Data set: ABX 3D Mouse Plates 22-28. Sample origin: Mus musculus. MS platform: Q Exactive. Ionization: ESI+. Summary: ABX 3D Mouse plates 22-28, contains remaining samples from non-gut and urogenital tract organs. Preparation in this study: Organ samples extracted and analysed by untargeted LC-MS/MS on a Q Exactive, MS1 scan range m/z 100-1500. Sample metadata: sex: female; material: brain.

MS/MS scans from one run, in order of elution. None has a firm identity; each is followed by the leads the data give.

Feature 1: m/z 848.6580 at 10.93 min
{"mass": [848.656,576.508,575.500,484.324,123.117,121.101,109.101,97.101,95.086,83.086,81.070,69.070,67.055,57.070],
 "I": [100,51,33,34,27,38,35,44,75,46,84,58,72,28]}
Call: Best ion formula, uncertain: C48H91NNaO9+. This scan alone may not settle the call.
Assigned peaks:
- m/z 57.070 C4H9+
- m/z 67.055 C5H7+
- m/z 69.070 C5H9+
- m/z 81.070 C6H9+
- m/z 83.086 C6H11+
- m/z 95.086 C7H11+
- m/z 97.101 C7H13+
- m/z 109.101 C8H13+
- m/z 121.101 C9H13+
- m/z 123.117 C9H15+
- m/z 484.324 C24H47NNaO7+
- m/z 575.500 C35H68NaO4+
- m/z 848.656 C48H91NNaO9+ precursor

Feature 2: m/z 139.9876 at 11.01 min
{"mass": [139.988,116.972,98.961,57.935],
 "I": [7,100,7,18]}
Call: Reads as inorganic or metal-containing ion.

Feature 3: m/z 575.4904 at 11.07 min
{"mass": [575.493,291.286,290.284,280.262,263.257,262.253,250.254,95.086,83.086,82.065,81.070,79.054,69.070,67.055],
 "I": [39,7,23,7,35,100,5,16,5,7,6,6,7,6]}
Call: Best ion formula, uncertain: C34H68KN2O2+. Another ion of the same compound would help confirm this.
Assigned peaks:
- m/z 67.055 C5H7+
- m/z 69.070 C5H9+
- m/z 79.054 C6H7+
- m/z 81.070 C6H9+
- m/z 82.065 C5H8N+
- m/z 83.086 C6H11+
- m/z 95.086 C7H11+
- m/z 250.254 C17H32N+
- m/z 262.253 C18H32N+
- m/z 280.262 C18H34NO+
- m/z 290.284 C20H36N+
- m/z 575.493 C34H68KN2O2+ precursor

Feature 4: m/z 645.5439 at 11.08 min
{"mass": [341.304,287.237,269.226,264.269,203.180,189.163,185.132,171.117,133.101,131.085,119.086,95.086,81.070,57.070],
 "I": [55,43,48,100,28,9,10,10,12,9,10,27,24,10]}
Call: Ion formula C41H73O5+; adduct and structure open.
Assigned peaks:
- m/z 57.070 C4H9+
- m/z 81.070 C6H9+
- m/z 95.086 C7H11+
- m/z 119.086 C9H11+
- m/z 131.085 C10H11+
- m/z 133.101 C10H13+
- m/z 171.117 C13H15+
- m/z 185.132 C14H17+
- m/z 203.180 C15H23+
- m/z 269.226 C20H29+
- m/z 287.237 C20H31O+
- m/z 341.304 C21H41O3+

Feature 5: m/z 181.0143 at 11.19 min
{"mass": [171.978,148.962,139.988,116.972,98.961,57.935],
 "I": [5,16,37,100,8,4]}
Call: Reads as inorganic or metal-containing ion.

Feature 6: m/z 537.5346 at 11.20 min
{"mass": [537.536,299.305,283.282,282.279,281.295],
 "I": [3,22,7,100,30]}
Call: [M+H]+ of C34H68N2O2; a weak lead is N-[2-(hexadecanoylamino)ethyl]hexadecanamide, CCCCCCCCCCCCCCCC(=O)NCCNC(=O)CCCCCCCCCCCCCCC or something close to it.
Possible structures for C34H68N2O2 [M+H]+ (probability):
- N-[2-(hexadecanoylamino)ethyl]hexadecanamide, CCCCCCCCCCCCCCCC(=O)NCCNC(=O)CCCCCCCCCCCCCCC (0.68)
- other (0.32)
Assigned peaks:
- m/z 281.295 C18H37N2+
- m/z 282.279 C18H36NO+
- m/z 299.305 C18H39N2O+
- m/z 537.536 C34H69N2O2+ precursor

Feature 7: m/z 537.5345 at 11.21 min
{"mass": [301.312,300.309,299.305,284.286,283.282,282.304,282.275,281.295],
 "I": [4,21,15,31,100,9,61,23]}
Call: Ion formula C34H69N2O2+; adduct and structure open. This scan alone may not settle the call. Much of the strong signal is not assigned to this ion.

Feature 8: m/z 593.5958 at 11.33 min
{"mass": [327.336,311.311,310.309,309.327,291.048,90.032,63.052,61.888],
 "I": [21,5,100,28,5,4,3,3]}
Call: Ion formula C38H77N2O2+; adduct and structure open.
